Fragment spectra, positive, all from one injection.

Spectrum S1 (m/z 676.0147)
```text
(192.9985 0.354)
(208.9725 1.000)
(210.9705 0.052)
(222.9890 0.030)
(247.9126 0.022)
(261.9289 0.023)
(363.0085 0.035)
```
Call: Reads as inorganic or metal-containing ion. Confidence 0.65. tR 100 s.

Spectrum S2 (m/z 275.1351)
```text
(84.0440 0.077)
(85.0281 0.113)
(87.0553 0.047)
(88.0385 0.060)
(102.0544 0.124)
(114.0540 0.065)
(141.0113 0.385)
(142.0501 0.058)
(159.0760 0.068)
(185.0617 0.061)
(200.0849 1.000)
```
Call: Small ions: 159.0760 C6H11N2O3+, 102.0544 C4H8NO2+, 88.0385 C3H6NO2+, 85.0281 C4H5O2+, 84.0440 C4H6NO+. No formula scored well. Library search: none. tR 110 s.

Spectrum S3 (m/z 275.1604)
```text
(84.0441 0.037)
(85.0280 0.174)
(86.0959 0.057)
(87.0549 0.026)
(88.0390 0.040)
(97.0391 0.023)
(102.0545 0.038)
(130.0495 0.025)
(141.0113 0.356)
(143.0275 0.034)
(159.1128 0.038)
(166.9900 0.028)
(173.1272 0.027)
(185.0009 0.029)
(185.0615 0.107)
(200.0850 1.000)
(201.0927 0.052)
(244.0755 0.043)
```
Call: Small ions: 86.0959 C5H12N+, 85.0280 C4H5O2+. No formula scored well. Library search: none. tR 110 s.

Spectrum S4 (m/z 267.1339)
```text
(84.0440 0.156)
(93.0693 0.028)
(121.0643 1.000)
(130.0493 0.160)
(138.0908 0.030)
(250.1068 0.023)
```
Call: Fragments: 130.0493 C5H8NO3+, 121.0643 C8H9O+. [M+H]+ of C13H18N2O4; a weak lead is gamma-glutamyltyramine, NC(CCC(=O)NCCc1ccc(O)cc1)C(=O)O or something close to it. Likely class: Carboxylic acids and derivatives. Confidence 0.53. tR 123 s.
Ranked candidates for C13H18N2O4 [M+H]+: 49% gamma-glutamyltyramine, NC(CCC(=O)NCCc1ccc(O)cc1)C(=O)O; 3% NC(=O)CCC(NCCc1ccc(O)cc1)C(=O)O; 48% other

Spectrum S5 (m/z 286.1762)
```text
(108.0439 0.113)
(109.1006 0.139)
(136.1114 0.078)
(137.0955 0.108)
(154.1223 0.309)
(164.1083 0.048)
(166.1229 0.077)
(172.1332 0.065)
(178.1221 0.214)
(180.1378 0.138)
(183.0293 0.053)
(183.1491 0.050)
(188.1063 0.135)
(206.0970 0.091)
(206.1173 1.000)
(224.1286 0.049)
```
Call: Fragments: 206.1173 C12H16NO2+, 178.1221 C11H16NO+, 154.1223 C9H16NO+, 109.1006 C8H13+. Ion formula probably C13H24N3O4+. Confidence 0.51. tR 182 s.

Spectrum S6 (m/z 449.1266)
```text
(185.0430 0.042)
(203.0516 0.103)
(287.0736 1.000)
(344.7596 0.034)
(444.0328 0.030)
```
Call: Losses from the precursor: C6H10O5 to 287.0736. [M+Na]+ of C16H26O13; a weak lead is CC(=O)OCC1OC(OC2(CO)OC(CO)C(O)C2O)C(O)C(O)C1OC(C)=O or something close to it. Confidence 0.50. tR 202 s.

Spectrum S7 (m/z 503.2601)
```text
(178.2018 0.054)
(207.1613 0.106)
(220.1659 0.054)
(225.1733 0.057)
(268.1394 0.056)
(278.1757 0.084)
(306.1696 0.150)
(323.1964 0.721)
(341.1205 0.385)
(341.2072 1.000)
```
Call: Losses from the precursor: C6H12O6 to 323.1964. Peaks explained: 323.1964 C17H27N2O4+, 306.1696 C17H24NO4+. Ion C23H39N2O10+, likely [M+H]+ of C23H38N2O10; structure open. tR 300 s.

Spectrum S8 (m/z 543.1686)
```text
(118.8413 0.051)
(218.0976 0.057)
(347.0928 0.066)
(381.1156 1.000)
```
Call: Fragments: 381.1156 C18H21O9+, 347.0928 C12H20NaO10+. Ion formula probably C22H32NaO14+. Confidence 0.73. tR 312 s.

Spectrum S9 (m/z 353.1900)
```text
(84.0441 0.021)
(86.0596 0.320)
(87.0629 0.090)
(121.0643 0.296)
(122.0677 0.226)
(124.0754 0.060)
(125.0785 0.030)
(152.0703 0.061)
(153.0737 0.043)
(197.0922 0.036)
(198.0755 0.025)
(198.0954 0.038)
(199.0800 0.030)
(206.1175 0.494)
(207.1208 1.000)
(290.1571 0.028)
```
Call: Ion C17H26N3O5+, likely [M+H]+ of C17H25N3O5; structure open. Likely class: Carboxylic acids and derivatives. The selected precursor is its M+1 isotope peak. Confidence 0.91. tR 333 s.

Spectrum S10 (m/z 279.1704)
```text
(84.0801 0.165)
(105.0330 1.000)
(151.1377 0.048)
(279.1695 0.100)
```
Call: Peaks explained: 105.0330 C7H5O+, 84.0801 C5H10N+. Ion formula probably C15H23N2O3+. Confidence 0.87. tR 344 s.
Ranked candidates for C15H22N2O3 [M+H]+: 12% ethyl (2S)-6-amino-2-benzamidohexanoate, CCOC(=O)C(CCCCN)NC(=O)c1ccccc1; 88% other

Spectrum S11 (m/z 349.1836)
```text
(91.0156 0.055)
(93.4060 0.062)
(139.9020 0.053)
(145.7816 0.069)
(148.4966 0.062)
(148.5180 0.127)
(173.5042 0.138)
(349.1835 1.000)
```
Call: Ion formula probably C14H30NaO8+. This ion alone may not settle the call. tR 399 s.

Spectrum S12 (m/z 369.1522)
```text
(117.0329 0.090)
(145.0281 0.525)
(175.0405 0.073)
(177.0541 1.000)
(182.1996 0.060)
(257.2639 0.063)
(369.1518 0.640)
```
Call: Candidate ion formulas, none certain: C16H26NaO8+, score 0.50. If right, neutral C16H26O8, [M+Na]+. Assuming C16H26NaO8+: fragments: 177.0541 C10H9O3+, 145.0281 C9H5O2+, 117.0329 C8H5O+. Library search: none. tR 432 s.

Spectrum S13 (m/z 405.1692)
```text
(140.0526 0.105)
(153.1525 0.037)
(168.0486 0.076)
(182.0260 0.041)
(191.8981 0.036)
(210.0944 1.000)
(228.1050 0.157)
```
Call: Ion formula probably C17H29N2O7S+. This ion alone may not settle the call. Confidence 0.51. tR 459 s.

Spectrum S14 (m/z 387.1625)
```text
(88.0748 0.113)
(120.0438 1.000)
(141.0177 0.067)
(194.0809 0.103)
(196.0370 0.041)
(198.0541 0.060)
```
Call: Small ions: 141.0177 C6H5O4+. No formula scored well. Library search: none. tR 465 s.

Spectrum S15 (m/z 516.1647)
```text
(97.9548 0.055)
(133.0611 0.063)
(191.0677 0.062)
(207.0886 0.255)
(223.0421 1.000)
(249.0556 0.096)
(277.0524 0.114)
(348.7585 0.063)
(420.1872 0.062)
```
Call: Candidate ion formulas, none certain: C21H30N3O10S+, score 0.40. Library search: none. tR 529 s.

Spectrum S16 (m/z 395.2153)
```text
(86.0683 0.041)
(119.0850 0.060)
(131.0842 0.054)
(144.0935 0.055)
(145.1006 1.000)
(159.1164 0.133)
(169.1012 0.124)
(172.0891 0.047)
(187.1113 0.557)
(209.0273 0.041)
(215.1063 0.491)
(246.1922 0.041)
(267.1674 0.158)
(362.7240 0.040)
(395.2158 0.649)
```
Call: Ion C18H32N2NaO6+, likely [M+Na]+ of C18H32N2O6; structure open. This ion alone may not settle the call. Confidence 0.87. tR 535 s.

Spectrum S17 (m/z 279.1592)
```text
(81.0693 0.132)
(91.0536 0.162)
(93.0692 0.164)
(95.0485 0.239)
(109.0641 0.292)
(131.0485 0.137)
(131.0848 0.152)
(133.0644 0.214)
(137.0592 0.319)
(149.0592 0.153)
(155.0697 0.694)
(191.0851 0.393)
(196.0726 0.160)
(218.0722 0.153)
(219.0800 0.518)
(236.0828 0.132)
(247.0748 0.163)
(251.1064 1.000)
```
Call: Fragments: 191.0851 C15H11+, 155.0697 C8H11O3+. Ion formula probably C16H23O4+. Confidence 0.70. tR 567 s.

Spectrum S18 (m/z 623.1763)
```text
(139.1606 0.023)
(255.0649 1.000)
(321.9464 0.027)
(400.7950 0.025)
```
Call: Ion formula probably C32H31O13+. Confidence 0.68. tR 576 s.
Ranked candidates for C32H30O13 [M+H]+: 35% O=C(O)C(O)C(=O)OCC1OC(Oc2ccc3c(=O)c(-c4ccc(O)cc4)coc3c2)C(OCCc2ccccc2)C(O)C1O; 65% other

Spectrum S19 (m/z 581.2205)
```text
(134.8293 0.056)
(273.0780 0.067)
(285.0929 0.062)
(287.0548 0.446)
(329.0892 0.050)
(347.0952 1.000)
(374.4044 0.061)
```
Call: Fragments: 347.0952 C14H19O10+, 287.0548 C15H11O6+, 285.0929 C11H18NaO7+. Ion C26H38NaO13+, likely [M+Na]+ of C26H38O13; structure open. Confidence 0.79. tR 582 s.

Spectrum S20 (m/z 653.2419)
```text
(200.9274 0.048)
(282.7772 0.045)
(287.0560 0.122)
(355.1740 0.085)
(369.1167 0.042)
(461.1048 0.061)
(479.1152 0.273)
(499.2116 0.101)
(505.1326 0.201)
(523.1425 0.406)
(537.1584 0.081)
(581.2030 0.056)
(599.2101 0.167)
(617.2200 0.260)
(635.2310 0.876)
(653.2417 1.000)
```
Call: Candidate ion formulas, none certain: C30H36F3N4O9+, score 0.48; C32H40ClF2N2O8+, score 0.48. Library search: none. tR 592 s.

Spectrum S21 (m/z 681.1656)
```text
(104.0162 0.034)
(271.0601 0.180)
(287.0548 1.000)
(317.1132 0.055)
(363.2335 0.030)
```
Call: Ion formula probably C30H33O18+. Likely class: Flavonoids. Confidence 0.88. tR 594 s.
Ranked candidates for C30H32O18 [M+H]+: 27% Luteolin 7-(6''-malonylneohesperidoside), CC1OC(OC2C(Oc3cc(O)c4c(=O)cc(-c5ccc(O)c(O)c5)oc4c3)OC(COC(=O)CC(=O)O)C(O)C2O)C(O)C(O)C1O; 8% CC1OC(OC2C(Oc3cc(O)c4c(=O)cc(-c5ccc(O)c(O)c5)oc4c3)OC(CO)C(O)C2O)C(O)C(O)C1OC(=O)CC(=O)O; 6% O=C(O)CC(=O)OCC1OC(Oc2ccc(-c3cc(=O)c4c(O)cc(OC5OC(CO)C(O)C(O)C5O)cc4o3)cc2)C(O)C(O)C1O; 59% other

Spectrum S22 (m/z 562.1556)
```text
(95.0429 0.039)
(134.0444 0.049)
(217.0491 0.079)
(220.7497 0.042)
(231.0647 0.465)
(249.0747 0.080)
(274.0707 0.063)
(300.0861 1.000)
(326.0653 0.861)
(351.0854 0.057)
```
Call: Candidate ion formulas, none certain: C26H28NO13+, score 0.89. Assuming C26H28NO13+: fragments: 326.0653 C17H12NO6+, 300.0861 C16H14NO5+. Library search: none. tR 596 s.

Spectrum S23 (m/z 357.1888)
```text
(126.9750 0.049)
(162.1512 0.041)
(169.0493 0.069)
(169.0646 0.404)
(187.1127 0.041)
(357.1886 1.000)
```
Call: Ion formula probably C16H30NaO7+. This ion alone may not settle the call. Confidence 0.80. tR 601 s.

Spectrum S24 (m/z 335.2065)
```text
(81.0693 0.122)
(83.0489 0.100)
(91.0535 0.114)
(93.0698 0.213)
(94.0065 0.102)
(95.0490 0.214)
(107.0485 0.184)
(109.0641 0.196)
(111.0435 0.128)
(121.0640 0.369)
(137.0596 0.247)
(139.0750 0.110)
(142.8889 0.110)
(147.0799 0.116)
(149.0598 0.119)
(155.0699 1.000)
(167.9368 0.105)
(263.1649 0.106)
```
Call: Peaks explained: 155.0699 C8H11O3+, 137.0596 C8H9O2+, 121.0640 C8H9O+. Ion formula probably C16H31O7+. Confidence 0.81. tR 602 s.

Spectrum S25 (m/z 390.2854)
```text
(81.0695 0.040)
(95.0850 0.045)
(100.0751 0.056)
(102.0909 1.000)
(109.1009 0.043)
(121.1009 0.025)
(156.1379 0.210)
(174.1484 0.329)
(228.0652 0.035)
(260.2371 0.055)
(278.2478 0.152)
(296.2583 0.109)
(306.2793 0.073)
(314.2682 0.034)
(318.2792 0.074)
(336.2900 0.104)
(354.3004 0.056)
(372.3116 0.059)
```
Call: Ion formula probably C20H40NO6+. The call may need more than this one scan. Confidence 0.56. tR 605 s.

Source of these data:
Sample origin: Sorghum bicolor
MS platform: Orbitrap Fusion
Preparation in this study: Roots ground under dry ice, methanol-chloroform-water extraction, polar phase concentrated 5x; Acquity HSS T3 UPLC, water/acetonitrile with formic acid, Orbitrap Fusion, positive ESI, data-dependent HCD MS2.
Sample: method: HSS T3 reversed-phase LC, positive ESI, Orbitrap Fusion; material: root; strain: accession PI56
Project: Sorghum Root Metabolomics
Tags: Sorghum, root, plant
